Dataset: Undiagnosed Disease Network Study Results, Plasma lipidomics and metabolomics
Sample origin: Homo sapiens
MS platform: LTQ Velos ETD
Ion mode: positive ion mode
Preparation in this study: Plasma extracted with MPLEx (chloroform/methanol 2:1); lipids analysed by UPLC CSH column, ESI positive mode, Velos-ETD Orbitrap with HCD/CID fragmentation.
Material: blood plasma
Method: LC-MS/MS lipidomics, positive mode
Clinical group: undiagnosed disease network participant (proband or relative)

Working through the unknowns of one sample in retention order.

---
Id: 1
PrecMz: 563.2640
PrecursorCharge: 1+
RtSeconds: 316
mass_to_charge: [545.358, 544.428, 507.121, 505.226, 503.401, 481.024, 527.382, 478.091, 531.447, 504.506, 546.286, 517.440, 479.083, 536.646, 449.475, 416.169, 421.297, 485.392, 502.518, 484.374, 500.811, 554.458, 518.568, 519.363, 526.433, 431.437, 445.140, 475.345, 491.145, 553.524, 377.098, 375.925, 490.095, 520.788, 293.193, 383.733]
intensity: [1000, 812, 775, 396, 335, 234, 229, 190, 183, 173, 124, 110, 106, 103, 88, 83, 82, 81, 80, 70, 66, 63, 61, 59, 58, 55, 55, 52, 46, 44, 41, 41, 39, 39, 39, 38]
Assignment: Ion formula probably C34H35N4O4+. This scan alone may not settle the call. Some main peaks are unassigned, so the spectrum may be mixed.

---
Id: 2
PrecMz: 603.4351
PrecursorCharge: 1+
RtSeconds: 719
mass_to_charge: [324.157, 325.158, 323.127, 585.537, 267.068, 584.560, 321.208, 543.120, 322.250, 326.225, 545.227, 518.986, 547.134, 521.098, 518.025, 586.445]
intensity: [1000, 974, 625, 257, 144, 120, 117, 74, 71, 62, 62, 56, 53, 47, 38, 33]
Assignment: Candidate ion formulas, none certain: C35H59N2O6+ 0.37.

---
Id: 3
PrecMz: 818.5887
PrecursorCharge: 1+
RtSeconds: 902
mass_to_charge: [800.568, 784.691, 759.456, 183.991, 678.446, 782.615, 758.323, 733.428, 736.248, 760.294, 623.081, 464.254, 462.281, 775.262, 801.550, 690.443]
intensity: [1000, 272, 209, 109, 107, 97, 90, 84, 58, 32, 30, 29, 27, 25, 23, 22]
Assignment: Ion formula probably C44H85NO10P+. This scan alone may not settle the call.

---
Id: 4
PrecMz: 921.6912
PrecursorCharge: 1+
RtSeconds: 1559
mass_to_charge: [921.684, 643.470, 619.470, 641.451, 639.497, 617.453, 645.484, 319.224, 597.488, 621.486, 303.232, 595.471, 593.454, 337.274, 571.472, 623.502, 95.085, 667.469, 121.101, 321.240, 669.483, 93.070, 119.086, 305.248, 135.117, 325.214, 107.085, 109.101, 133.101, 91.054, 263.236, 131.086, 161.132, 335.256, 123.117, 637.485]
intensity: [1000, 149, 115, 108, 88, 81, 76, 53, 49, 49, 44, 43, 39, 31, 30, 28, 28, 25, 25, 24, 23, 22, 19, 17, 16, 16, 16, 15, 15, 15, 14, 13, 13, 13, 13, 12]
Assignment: Small ions: 135.117 C10H15+, 121.101 C9H13+, 119.086 C9H11+, 95.085 C7H11+, 93.070 C7H9+.
